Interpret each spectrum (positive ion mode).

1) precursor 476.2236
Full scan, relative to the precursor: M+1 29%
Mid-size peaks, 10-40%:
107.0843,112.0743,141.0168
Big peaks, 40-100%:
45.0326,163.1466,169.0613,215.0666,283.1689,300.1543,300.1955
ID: Neutral losses: C6H8O6 to 300.1955. By mass alone: 45.0326 C2H5O+. Retention time: 603 s. Energy setting: 20.

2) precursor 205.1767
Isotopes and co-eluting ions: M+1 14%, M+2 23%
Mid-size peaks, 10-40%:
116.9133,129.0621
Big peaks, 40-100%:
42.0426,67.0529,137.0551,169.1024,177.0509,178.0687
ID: Ion formula probably C11H25O3+. A better scan would help confirm this. Some main peaks are unassigned, so the spectrum may be mixed. Retention time: 603 s. Energy setting: 20.

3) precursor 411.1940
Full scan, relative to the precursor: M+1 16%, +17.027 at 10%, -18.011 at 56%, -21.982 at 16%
Big peaks, 40-100%:
41.0381 [C3H5+],43.0530 [C3H7+],55.0519,57.0686 [C4H9+],67.0528 [C5H7+],71.0117 [C3H3O2+],73.0270 [C3H5O2+],105.0676 [C8H9+],117.0680 [C9H9+],119.0843 [C9H11+]
ID: Ion formula probably C21H31O8+. A better scan would help confirm this. Retention time: 603 s. Energy setting: 20.

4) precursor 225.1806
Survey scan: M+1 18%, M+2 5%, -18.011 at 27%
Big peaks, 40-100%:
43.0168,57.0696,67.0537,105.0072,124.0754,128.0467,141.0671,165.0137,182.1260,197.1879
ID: Ion formula probably C14H25O2+. A better scan would help confirm this. Some main peaks are unassigned, so the spectrum may be mixed. Retention time: 603 s. Energy setting: 20.

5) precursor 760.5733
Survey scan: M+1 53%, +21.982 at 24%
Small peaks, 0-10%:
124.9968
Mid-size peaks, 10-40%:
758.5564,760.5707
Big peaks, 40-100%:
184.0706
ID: Likely the lipid PC 34:2 (C42H80NO8P, [M+H]+). The selected precursor is its M+2 isotope peak. Retention time: 603 s. Energy setting: 20.

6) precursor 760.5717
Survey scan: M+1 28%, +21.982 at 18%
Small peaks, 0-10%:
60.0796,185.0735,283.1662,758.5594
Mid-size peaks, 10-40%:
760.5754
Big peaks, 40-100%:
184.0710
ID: Likely the lipid PC 34:2 (C42H80NO8P, [M+H]+). The selected precursor is its M+2 isotope peak. Retention time: 604 s. Energy setting: 20.

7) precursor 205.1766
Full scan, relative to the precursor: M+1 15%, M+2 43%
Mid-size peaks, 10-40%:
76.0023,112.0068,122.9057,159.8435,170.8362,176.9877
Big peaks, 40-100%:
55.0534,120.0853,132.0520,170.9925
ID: Ion formula probably C11H25O3+. A better scan would help confirm this. Some main peaks are unassigned, so the spectrum may be mixed. Retention time: 604 s. Energy setting: 20.

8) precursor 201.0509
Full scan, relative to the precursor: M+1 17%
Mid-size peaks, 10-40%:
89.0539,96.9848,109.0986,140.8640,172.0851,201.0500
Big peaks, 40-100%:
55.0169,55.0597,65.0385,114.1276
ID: Ion formula probably C12H9O3+. A better scan would help confirm this. Some main peaks are unassigned, so the spectrum may be mixed. Retention time: 604 s. Energy setting: 20.

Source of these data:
Organism or sample type: Homo sapiens
Mass spectrometer: Bruker TIMS tof MS
Material: urine
Extract: untreated raw urine
Sample metadata: chromatography: Reversed phase; Bruker Intensity Solo 1.8 C18-2 (2.1 × 100 mm 1.8 μm 90 Å); sample source: Urine; factor: Metabolite peak Area
Title: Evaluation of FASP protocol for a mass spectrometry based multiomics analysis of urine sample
